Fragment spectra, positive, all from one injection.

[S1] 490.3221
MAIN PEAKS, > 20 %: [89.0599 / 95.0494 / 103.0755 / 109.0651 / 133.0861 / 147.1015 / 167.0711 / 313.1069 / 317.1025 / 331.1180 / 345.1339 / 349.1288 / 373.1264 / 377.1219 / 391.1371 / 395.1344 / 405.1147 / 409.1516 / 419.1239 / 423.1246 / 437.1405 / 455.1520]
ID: Fragment formulas: 147.1015 C7H15O3+, 103.0755 C5H11O2+, 95.0494 C6H7O+, 89.0599 C4H9O2+. Ion C21H48NO11+, likely [M+NH4]+ of C21H44O11; structure open. Much of the strong signal is not assigned to this ion. tR 4.5 min.

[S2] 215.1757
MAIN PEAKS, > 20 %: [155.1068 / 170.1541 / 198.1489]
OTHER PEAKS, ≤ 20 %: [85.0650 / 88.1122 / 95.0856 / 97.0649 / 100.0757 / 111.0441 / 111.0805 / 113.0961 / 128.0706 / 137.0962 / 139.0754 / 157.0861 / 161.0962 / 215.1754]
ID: Mass differences fit NH3 to 198.1489, CH3NO to 170.1541. Peaks explained: 198.1489 C11H20NO2+, 170.1541 C10H20NO+, 155.1068 C9H15O2+, 128.0706 C6H10NO2+, 111.0805 C7H11O+, 88.1122 C5H14N+. Tentatively N'-pentylhexanediamide, CCCCCNC(=O)CCCCC(N)=O (C11H22N2O2, [M+H]+). Likely class: Fatty Acyls. tR 4.7 min.
Structure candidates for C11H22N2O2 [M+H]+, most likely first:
N'-pentylhexanediamide, CCCCCNC(=O)CCCCC(N)=O 53%
N'-(3-methylbutyl)hexanediamide, CC(C)CCNC(=O)CCCCC(N)=O 9%
none of these 38%

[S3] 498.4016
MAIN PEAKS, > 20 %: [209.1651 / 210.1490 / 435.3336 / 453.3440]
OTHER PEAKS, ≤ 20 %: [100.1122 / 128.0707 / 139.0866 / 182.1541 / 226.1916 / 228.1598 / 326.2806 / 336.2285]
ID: Mass differences fit C2H7N to 453.3440. By mass alone: 100.1122 C6H14N+. No formula scored well. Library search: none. tR 4.5 min.

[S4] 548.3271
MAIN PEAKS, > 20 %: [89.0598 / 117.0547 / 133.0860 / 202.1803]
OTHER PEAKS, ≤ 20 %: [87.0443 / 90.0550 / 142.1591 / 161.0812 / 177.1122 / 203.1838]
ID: The ion is C23H50NO13+. A better scan would help confirm this. tR 4.8 min.

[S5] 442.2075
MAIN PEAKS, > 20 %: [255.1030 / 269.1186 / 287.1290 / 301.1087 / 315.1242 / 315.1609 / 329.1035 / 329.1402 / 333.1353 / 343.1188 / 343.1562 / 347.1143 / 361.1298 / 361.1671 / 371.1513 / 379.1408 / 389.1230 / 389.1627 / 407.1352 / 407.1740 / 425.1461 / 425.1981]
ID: The ion is C21H32NO9+. A better scan would help confirm this. tR 4.6 min.

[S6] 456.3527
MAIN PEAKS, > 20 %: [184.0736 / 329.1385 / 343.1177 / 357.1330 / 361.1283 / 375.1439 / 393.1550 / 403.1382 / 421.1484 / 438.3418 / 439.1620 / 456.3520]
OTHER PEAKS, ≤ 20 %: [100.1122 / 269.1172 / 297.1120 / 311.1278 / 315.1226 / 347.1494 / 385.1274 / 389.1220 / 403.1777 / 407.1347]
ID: Mass differences fit H2O to 438.3418. By mass alone: 100.1122 C6H14N+. No formula scored well. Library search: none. tR 4.5 min.

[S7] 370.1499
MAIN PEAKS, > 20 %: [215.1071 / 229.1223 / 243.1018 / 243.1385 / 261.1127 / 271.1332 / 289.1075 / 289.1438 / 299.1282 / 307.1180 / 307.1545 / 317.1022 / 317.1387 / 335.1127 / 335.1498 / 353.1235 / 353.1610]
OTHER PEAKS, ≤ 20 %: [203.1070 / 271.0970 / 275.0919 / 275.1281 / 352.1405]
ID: Mass differences fit NH3 to 353.1235, H2O to 352.1405, H2O + NH3 to 335.1127. Fragment formulas: 353.1235 C17H21O8+, 335.1127 C17H19O7+. Ion C17H24NO8+, likely [M+NH4]+ of C17H20O8; structure open. tR 4.4 min.

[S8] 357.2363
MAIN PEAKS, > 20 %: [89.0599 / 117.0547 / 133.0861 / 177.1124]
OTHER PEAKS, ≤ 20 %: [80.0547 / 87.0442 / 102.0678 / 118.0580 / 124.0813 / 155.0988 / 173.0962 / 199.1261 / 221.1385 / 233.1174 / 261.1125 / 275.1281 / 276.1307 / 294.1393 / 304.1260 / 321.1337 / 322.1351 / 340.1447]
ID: By mass alone: 117.0547 C5H9O3+, 89.0599 C4H9O2+, 87.0442 C4H7O2+. Commonly read as 89.0599 (polyethylene glycol unit), though other structures fit. No formula scored well. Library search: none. tR 4.7 min.

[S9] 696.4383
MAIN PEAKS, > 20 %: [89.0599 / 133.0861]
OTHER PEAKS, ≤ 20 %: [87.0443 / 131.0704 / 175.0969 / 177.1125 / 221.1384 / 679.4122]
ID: Peaks explained: 177.1125 C8H17O4+, 131.0704 C6H11O3+, 89.0599 C4H9O2+, 87.0443 C4H7O2+. [M+NH4]+ of C30H62O16, probably HO-PEG15-OH, OCCOCCOCCOCCOCCOCCOCCOCCOCCOCCOCCOCCOCCOCCOCCO. tR 4.7 min.
Structure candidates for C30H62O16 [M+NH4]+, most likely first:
HO-PEG15-OH, OCCOCCOCCOCCOCCOCCOCCOCCOCCOCCOCCOCCOCCOCCOCCO 89%
none of these 11%

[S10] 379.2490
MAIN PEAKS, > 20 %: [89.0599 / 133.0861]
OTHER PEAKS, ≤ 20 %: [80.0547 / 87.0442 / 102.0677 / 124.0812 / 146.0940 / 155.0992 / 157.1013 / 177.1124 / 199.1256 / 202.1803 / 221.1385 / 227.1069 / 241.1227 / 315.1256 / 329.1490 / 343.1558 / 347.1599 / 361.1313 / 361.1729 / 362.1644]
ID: Tentative composition C22H35O5+. tR 4.8 min.

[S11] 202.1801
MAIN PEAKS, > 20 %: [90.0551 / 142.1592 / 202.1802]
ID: Mass differences fit C2H4O2 to 142.1592. Main product ions: 142.1592 C9H20N+, 90.0551 C3H8NO2+. Ion C11H24NO2+, likely [M+H]+ of C11H23NO2; structure open. tR 4.8 min.

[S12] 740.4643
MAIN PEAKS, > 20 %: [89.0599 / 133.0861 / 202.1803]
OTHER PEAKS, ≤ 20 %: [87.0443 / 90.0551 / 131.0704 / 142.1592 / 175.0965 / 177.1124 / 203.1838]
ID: Tentative composition C32H70NO17+. Likely class: Organooxygen compounds. A better scan would help confirm this. tR 4.8 min.

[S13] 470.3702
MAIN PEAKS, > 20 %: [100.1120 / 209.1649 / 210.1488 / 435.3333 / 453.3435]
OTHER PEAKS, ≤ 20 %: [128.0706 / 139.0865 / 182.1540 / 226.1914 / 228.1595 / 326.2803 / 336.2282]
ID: Mass differences fit NH3 to 453.3435, H2O + NH3 to 435.3333. Peaks explained: 453.3435 C24H45N4O4+, 435.3333 C24H43N4O3+, 210.1488 C12H20NO2+, 209.1649 C12H21N2O+. Tentatively O=C1CCCCC(=O)NCCCCCCNC(=O)CCCCC(=O)NCCCCCCN1 (C24H44N4O4, [M+NH4]+). Likely class: Lactams. tR 4.5 min.
Structure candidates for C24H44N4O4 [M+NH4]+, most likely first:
O=C1CCCCC(=O)NCCCCCCNC(=O)CCCCC(=O)NCCCCCCN1 68%
none of these 32%

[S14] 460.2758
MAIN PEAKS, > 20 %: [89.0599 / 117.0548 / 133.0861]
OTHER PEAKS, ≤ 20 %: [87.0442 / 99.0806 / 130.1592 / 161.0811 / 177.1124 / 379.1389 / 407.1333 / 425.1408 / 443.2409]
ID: Peaks explained: 177.1124 C8H17O4+, 161.0811 C7H13O4+, 117.0548 C5H9O3+, 89.0599 C4H9O2+, 87.0442 C4H7O2+. [M+NH4]+ of C19H38O11, probably COC(=O)COCCOCCOCCOCCOCCOCCOCCOCCO. Likely class: Carboxylic acids and derivatives. tR 4.4 min.
Structure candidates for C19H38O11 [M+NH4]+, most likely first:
COC(=O)COCCOCCOCCOCCOCCOCCOCCOCCO 73%
O=C(O)CCOCCOCCOCCOCCOCCOCCOCCOCCO 5%
none of these 22%

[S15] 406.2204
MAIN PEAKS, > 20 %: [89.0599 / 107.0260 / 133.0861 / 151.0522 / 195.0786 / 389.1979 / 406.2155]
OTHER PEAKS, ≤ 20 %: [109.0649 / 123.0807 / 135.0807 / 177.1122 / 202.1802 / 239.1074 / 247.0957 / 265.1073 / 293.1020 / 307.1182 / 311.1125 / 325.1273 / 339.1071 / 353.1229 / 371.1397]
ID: Fragments: 202.1802 C11H24NO2+, 195.0786 C8H16ClO3+, 177.1122 C8H17O4+, 151.0522 C6H12ClO2+, 107.0260 C4H8ClO+, 89.0599 C4H9O2+. Tentatively OCCOCCOCCOCCOCCOCCOCCOCCCl (C16H33ClO8, [M+NH4]+). Likely class: Organooxygen compounds. tR 4.9 min.
Structure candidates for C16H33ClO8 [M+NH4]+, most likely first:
OCCOCCOCCOCCOCCOCCOCCOCCCl 66%
none of these 34%

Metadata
Source given for the study: Ocean Environmental Samples
MS platform: Q Exactive
Sample metadata: method: Q Exactive
Study: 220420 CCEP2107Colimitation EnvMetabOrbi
Tags: Ocean
